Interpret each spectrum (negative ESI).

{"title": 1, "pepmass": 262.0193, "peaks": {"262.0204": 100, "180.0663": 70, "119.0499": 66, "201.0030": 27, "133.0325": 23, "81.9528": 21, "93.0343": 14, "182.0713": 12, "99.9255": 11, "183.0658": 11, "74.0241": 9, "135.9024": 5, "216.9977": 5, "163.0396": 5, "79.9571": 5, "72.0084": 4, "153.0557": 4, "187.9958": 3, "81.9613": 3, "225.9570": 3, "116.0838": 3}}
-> Low-mass fragments fit 93.0343 C6H5O-. Commonly read as 93.0343 (phenolate), though other structures fit.

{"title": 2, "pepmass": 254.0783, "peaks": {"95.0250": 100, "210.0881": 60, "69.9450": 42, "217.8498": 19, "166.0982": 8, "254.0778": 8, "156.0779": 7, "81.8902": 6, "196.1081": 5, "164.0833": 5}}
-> C10H12N3O5-; most likely C10H13N3O5 as [M-H]-. No structure assigned. Confidence 0.82.

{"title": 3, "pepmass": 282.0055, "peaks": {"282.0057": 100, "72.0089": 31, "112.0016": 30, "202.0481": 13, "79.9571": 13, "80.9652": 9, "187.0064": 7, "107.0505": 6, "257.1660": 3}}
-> Losses from the precursor: SO3 to 202.0481. Low-mass fragments fit 72.0089 C2H2NO2-.
